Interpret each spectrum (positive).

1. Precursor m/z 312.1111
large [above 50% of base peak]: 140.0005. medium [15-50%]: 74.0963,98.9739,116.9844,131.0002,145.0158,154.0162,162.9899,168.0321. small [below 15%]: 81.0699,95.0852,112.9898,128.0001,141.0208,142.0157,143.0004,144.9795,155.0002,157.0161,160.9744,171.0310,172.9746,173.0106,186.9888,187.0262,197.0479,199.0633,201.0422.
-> Low-mass fragments fit 95.0852 C7H11+, 81.0699 C6H9+, 74.0963 C4H12N+. Tentative formulas, best first: C14H19ClN3O3+ (100% of fragment height); C11H22NO7S+ (75% of fragment height). Eluted at 541 s.

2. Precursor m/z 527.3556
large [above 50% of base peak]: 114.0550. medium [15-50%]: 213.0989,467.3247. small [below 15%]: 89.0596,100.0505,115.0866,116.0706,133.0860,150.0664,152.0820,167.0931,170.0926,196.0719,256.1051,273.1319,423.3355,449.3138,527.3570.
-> Low-mass fragments fit 152.0820 C7H10N3O+, 116.0706 C5H10NO2+, 115.0866 C5H11N2O+, 114.0550 C5H8NO2+, 100.0505 C3H6N3O+, 89.0596 C4H9O2+. Tentative formulas, best first: C25H47N6O6+ (94% of fragment height). Eluted at 543 s.

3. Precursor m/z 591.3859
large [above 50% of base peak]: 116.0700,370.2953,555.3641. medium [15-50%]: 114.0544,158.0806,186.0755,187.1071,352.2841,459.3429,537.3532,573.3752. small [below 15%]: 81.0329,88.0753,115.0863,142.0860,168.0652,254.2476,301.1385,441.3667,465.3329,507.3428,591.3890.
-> Neutral losses: H2O to 573.3752, 2 H2O to 555.3641, 3 H2O to 537.3532, C5H8O4 to 459.3429. Tentative formulas, best first: C29H55N2O10+ (100% of fragment height). Top candidate: [M+H]+ of C29H54N2O10. If C29H55N2O10+: peaks explained: 573.3752 C29H53N2O9+, 555.3641 C29H51N2O8+, 537.3532 C29H49N2O7+, 507.3428 C28H47N2O6+, 465.3329 C26H45N2O5+, 459.3429 C24H47N2O6+, 441.3667 C25H49N2O4+, 370.2953 C21H40NO4+, 352.2841 C21H38NO3+, 301.1385 C13H21N2O6+, 254.2476 C16H32NO+, 187.1071 C8H15N2O3+, 186.0755 C8H12NO4+, 168.0652 C8H10NO3+, 158.0806 C7H12NO3+, 142.0860 C7H12NO2+, 116.0700 C5H10NO2+, 115.0863 C5H11N2O+, 114.0544 C5H8NO2+, 88.0753 C4H10NO+, 81.0329 C5H5O+. Eluted at 544 s.

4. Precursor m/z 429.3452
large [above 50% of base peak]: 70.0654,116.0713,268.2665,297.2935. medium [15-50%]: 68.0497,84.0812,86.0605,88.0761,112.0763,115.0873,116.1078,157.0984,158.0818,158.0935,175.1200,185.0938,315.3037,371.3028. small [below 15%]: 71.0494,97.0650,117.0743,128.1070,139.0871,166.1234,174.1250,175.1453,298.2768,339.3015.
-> Low-mass fragments fit 166.1234 C10H16NO+, 158.0818 C7H12NO3+, 139.0871 C7H11N2O+, 128.1070 C7H14NO+, 116.0713 C5H10NO2+, 115.0873 C5H11N2O+, 112.0763 C6H10NO+, 97.0650 C6H9O+, 88.0761 C4H10NO+, 86.0605 C4H8NO+, 84.0812 C5H10N+, 71.0494 C4H7O+, 70.0654 C4H8N+, 68.0497 C4H6N+. Eluted at 544 s.

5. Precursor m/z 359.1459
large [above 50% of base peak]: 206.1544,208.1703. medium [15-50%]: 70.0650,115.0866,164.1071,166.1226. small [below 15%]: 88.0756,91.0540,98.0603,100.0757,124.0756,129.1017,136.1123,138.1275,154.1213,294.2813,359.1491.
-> Tentative formulas, best first: C15H23N2O8+ (86% of fragment height). If C15H23N2O8+: peaks explained: 208.1703 C13H22NO+, 206.1544 C13H20NO+, 166.1226 C10H16NO+, 164.1071 C10H14NO+, 138.1275 C9H16N+, 136.1123 C9H14N+, 129.1017 C6H13N2O+, 124.0756 C7H10NO+, 115.0866 C5H11N2O+, 100.0757 C5H10NO+, 98.0603 C5H8NO+, 91.0540 C7H7+, 88.0756 C4H10NO+, 70.0650 C4H8N+. Eluted at 547 s.

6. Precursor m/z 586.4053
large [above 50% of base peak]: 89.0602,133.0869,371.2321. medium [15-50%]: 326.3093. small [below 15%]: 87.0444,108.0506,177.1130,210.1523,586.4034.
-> Low-mass fragments fit 89.0602 C4H9O2+, 87.0444 C4H7O2+. Eluted at 547 s.

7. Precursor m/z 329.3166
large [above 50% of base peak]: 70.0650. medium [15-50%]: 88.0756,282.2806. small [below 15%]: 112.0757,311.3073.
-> Likely formula C19H40N2O2 ([M+H]+, ion C19H41N2O2+). Estimated probability 0.76. Eluted at 549 s.
Annotated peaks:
- 70.0650: C4H8N+
- 88.0756: C4H10NO+
- 112.0757: C6H10NO+

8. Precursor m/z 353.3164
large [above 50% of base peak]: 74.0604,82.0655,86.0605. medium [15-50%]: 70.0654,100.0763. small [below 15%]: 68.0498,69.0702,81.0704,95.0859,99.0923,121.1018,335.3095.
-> Ion formula probably C21H41N2O2+. This scan alone may not settle the call. Estimated probability 0.82. Eluted at 550 s.
Annotated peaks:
- 68.0498: C4H6N+
- 69.0702: C5H9+
- 70.0654: C4H8N+
- 74.0604: C3H8NO+
- 81.0704: C6H9+
- 82.0655: C5H8N+
- 86.0605: C4H8NO+
- 95.0859: C7H11+
- 99.0923: C5H11N2+
- 100.0763: C5H10NO+
- 121.1018: C9H13+

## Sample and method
Source: Burkholderia
Acquired on: Orbitrap ID-X
Preparation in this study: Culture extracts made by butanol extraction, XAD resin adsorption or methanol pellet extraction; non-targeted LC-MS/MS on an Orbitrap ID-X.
Method: Orbitrap ID-X LC-MS/MS
Extract: butanol
Medium: M20
Data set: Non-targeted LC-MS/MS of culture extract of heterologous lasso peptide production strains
